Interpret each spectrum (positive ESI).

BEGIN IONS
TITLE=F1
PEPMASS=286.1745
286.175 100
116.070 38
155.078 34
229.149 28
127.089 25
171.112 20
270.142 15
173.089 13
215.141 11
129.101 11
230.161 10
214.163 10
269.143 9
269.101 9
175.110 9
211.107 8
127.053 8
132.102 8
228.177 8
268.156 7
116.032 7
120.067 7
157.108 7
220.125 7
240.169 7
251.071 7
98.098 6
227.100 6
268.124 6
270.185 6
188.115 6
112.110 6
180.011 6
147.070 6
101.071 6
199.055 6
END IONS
Composition C13H24N3O4+; not identified further. This scan alone may not settle the call. It comes off at 1.4 min.

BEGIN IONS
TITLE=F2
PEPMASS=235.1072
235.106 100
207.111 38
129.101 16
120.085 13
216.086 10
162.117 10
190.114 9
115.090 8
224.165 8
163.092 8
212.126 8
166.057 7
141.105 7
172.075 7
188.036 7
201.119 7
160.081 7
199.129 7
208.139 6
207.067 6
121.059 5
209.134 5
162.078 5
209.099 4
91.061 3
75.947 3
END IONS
Tentative composition C12H15N2O3+. It comes off at 1.5 min.

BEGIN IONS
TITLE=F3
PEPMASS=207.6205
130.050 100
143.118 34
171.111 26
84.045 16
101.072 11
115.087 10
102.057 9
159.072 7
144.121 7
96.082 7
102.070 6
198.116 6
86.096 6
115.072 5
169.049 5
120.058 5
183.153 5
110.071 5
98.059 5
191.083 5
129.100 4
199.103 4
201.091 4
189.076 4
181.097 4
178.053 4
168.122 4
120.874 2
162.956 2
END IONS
No confident formula. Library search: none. It comes off at 1.7 min.

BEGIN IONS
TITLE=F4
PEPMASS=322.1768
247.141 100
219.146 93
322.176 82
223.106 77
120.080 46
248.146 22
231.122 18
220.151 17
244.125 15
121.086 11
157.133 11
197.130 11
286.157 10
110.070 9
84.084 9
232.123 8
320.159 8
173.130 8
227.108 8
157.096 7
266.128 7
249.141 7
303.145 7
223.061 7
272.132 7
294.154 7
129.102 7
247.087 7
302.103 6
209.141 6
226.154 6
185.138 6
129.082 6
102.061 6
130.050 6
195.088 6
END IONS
Tentative composition C16H24N3O4+. It comes off at 1.7 min.
Peak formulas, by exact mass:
322.176 precursor
286.157 C16H20N3O2+
247.141 C14H19N2O2+
227.108 C15H15O2+
226.154 C11H20N3O2+
223.106 C11H15N2O3+
197.130 C10H17N2O2+
173.130 C8H17N2O2+
157.133 C8H17N2O+
157.096 C7H13N2O2+
130.050 C5H8NO3+
129.102 C6H13N2O+
120.080 C8H10N+
110.070 C5H8N3+
Possible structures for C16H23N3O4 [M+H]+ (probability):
Val-Phe-Gly, CC(C)C(N)C(=O)NC(Cc1ccccc1)C(=O)NCC(=O)O: 21%
Phe-Val-Gly, CC(C)C(NC(=O)C(N)Cc1ccccc1)C(=O)NCC(=O)O: 8%
CCCC(N)C(=O)NC(Cc1ccccc1)C(=O)NCC(=O)O (in silico): 5%
something else: 66%

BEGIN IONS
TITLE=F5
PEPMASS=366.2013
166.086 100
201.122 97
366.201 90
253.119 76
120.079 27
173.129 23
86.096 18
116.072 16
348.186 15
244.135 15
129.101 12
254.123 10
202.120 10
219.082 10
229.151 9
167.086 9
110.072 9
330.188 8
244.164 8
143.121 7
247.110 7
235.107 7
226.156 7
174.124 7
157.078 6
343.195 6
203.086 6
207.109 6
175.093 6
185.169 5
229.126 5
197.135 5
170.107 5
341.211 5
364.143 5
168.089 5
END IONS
C18H28N3O5+; most likely C18H27N3O5 as [M+H]+. No structure assigned. It comes off at 2.4 min.
Peak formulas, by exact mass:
366.201 precursor
244.164 C11H22N3O3+
244.135 C15H18NO2+
235.107 C12H15N2O3+
219.082 C16H11O+
203.086 C16H11+
201.122 C9H17N2O3+
174.124 C7H16N3O2+
173.129 C8H17N2O2+
167.086 C13H11+
166.086 C9H12NO2+
129.101 C6H13N2O+
120.079 C8H10N+
110.072 C5H8N3+
86.096 C5H12N+
Possible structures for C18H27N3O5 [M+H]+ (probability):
Leu-Ser-Phe, CC(C)CC(N)C(=O)NC(CO)C(=O)NC(Cc1ccccc1)C(=O)O: 20%
Ser-Leu-Phe, CC(C)CC(NC(=O)C(N)CO)C(=O)NC(Cc1ccccc1)C(=O)O: 18%
Ile-Ser-Phe, CCC(C)C(N)C(=O)NC(CO)C(=O)NC(Cc1ccccc1)C(=O)O: 7%
Ser-Ile-Phe, CCC(C)C(NC(=O)C(N)CO)C(=O)NC(Cc1ccccc1)C(=O)O: 6%
CC(C)CC(NC(=O)C(O)CN)C(=O)NC(Cc1ccccc1)C(=O)O: 3%
something else: 46%

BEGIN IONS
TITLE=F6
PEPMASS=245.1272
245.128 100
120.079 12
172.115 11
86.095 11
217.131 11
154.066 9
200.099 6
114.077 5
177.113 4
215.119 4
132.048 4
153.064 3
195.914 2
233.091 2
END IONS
C14H17N2O2+; most likely C14H16N2O2 as [M+H]+. No structure assigned. This scan alone may not settle the call. It comes off at 2.7 min.
Peak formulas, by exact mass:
245.128 precursor
217.131 C13H17N2O+
215.119 C13H15N2O+
154.066 C11H8N+
153.064 C7H9N2O2+
120.079 C8H10N+
86.095 C5H12N+
Possible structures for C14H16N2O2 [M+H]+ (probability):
cyclo(L-Phe-D-Pro), O=C1NC(Cc2ccccc2)C(=O)N2CCCC12: 38%
something else: 62%

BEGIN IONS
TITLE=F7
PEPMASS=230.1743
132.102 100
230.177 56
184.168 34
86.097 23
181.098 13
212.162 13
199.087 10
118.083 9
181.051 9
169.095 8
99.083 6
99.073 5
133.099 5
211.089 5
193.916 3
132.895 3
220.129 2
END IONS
C12H24NO3+; most likely C12H23NO3 as [M+H]+. No structure assigned. Likely class: Carboxylic acids and derivatives. This scan alone may not settle the call. It comes off at 4.2 min.
Peak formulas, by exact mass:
230.177 precursor
212.162 C12H22NO2+
184.168 C11H22NO+
132.102 C6H14NO2+
86.097 C5H12N+

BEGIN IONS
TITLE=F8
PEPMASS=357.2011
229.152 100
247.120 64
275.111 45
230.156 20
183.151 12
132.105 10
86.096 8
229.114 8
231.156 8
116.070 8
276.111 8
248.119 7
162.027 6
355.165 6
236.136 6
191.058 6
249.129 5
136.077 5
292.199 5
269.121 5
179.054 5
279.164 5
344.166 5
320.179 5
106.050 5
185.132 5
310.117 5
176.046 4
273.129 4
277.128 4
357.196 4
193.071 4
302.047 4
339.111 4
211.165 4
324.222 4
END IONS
Low-mass fragments fit 116.070 C5H10NO2+, 86.096 C5H12N+. No confident formula. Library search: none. It comes off at 4.3 min.

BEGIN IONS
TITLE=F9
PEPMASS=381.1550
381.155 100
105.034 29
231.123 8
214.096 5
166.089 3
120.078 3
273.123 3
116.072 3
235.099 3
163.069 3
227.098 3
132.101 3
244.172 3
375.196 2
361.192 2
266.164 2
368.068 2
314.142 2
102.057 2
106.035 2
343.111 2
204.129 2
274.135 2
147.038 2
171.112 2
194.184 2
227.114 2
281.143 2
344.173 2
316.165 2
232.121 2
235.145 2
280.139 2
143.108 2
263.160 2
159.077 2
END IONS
Precursor loses C6H10O4 to 235.099. Low-mass fragments fit 116.072 C5H10NO2+. No confident formula. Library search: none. It comes off at 4.5 min.

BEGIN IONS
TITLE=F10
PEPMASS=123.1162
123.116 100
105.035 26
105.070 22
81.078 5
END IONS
Composition C9H15+; not identified further. This scan alone may not settle the call. It comes off at 5.0 min.

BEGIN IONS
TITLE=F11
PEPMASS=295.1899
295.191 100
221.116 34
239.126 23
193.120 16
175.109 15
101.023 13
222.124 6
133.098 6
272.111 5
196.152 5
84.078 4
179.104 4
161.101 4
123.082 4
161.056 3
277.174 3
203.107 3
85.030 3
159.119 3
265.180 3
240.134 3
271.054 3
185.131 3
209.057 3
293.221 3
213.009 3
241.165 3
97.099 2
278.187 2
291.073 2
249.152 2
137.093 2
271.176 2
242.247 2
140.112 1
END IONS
C17H27O4+; most likely C17H26O4 as [M+H]+. No structure assigned. It comes off at 5.1 min.
Peak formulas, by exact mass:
295.191 precursor
265.180 C16H25O3+
239.126 C13H19O4+
221.116 C13H17O3+
193.120 C12H17O2+
185.131 C14H17+
175.109 C12H15O+
101.023 C4H5O3+
97.099 C7H13+
85.030 C4H5O2+

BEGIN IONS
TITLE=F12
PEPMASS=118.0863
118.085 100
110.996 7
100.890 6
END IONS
Tentative composition C5H12NO2+. May be an in-source fragment. It comes off at 5.2 min.

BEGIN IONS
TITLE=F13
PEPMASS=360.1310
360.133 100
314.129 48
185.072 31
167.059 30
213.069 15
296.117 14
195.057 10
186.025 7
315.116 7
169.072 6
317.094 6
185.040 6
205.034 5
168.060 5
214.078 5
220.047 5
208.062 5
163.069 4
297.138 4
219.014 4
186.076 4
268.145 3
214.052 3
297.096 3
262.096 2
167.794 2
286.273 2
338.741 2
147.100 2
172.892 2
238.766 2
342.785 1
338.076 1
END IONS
[M+H]+ of C21H17N3O3; best candidate, uncertain: O=C(NC(Cc1ccccc1)C(=O)O)c1nccc2c1[nH]c1ccccc12. Likely class: Carboxylic acids and derivatives. It comes off at 5.2 min.
Peak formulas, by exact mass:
360.133 precursor
317.094 C19H13N2O3+
315.116 C20H15N2O2+
314.129 C20H16N3O+
296.117 C20H14N3+
262.096 C16H12N3O+
213.069 C17H9+
195.057 C12H7N2O+
185.072 C11H9N2O+
167.059 C11H7N2+
Possible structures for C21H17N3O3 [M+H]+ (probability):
O=C(NC(Cc1ccccc1)C(=O)O)c1nccc2c1[nH]c1ccccc12: 69%
O=C(NC(Cc1ccccc1)C(=O)O)c1cc2c(cn1)[nH]c1ccccc12: 6%
something else: 25%

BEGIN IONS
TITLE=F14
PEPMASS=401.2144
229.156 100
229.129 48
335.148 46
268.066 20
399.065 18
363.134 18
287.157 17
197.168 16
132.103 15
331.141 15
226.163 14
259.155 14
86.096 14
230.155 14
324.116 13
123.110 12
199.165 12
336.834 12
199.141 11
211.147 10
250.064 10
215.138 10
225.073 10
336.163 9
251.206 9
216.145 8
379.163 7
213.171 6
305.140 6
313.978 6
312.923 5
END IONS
Low-mass fragments fit 132.103 C6H14NO2+, 86.096 C5H12N+. No confident formula. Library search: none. It comes off at 5.3 min.

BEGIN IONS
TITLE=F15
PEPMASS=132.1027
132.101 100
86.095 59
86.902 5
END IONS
C6H14NO2+; most likely C6H13NO2 as [M+H]+. No structure assigned. Likely class: Carboxylic acids and derivatives. This scan alone may not settle the call. It comes off at 5.4 min.
Peak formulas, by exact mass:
132.101 precursor
86.095 C5H12N+
Possible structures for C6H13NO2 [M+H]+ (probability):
Leucine, CC(C)CC(N)C(=O)O: 45%
Isoleucine, CCC(C)C(N)C(=O)O: 7%
something else: 48%

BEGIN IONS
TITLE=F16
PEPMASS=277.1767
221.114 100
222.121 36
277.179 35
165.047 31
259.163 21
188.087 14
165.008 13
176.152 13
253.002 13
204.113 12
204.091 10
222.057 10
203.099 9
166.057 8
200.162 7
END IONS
Tentative composition C17H25O3+. This scan alone may not settle the call. Much of the strong signal is not assigned to this ion. It comes off at 5.6 min.

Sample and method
Organism: Staphylococcus epidermidis
Instrument: maXis
Material: bacterial culture supernatant extract
Medium: Tryptic Soy Broth
Setting: healthy human skin isolate
Extract: methanol
Project: Staphylococcus healthy skin isolates
